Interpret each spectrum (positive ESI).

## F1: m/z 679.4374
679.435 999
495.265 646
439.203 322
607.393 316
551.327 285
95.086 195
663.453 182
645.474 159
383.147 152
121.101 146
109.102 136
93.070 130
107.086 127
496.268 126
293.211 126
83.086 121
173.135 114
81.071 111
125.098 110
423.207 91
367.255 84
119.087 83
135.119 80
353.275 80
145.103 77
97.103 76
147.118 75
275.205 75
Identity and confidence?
Composition C36H64NaO10+; not identified further. Another ion of the same compound would help confirm this. Eluted at 352 s.

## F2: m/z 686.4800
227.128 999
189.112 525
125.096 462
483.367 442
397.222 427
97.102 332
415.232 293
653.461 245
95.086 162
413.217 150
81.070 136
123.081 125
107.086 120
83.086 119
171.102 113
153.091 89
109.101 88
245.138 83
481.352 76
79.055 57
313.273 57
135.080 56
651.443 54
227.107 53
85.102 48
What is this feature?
Best ion formula, uncertain: C37H68NO10+. Eluted at 352 s.
Fragment ions: 79.055: C6H7+; 81.070: C6H9+; 83.086: C6H11+; 85.102: C6H13+; 95.086: C7H11+; 97.102: C7H13+; 107.086: C8H11+; 109.101: C8H13+; 123.081: C8H11O+; 125.096: C8H13O+; 135.080: C9H11O+; 153.091: C9H13O2+; 171.102: C9H15O3+; 189.112: C9H17O4+; 227.107: C15H15O2+; 227.128: C12H19O4+; 245.138: C12H21O5+; 313.273: C19H37O3+; 397.222: C21H33O7+; 413.217: C21H33O8+; 415.232: C21H35O8+; 481.352: C28H49O6+; 483.367: C28H51O6+

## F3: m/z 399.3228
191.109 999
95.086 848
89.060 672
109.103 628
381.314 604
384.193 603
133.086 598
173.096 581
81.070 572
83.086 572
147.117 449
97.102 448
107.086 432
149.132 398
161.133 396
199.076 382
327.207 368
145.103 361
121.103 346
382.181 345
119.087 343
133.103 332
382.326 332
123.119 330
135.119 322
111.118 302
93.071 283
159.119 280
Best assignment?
Best ion formula, uncertain: C27H43O2+. This scan alone may not settle the call. Eluted at 353 s.

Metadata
Study organism: Homo sapiens
Instrument: Q Exactive
Preparation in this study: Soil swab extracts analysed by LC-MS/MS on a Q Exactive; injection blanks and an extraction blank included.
Study design: Soil collected beneath the left hip of two human corpses in a forensic decomposition study was sampled at multiple time points after placement. The design follows soil metabolite changes over days of decomposition, including before and after rupture.
Time: 10 days since placement
Treatment: corpse decomposition
Material: soil beneath corpse left hip
Setting: pine forest
Health: post rupture
Project: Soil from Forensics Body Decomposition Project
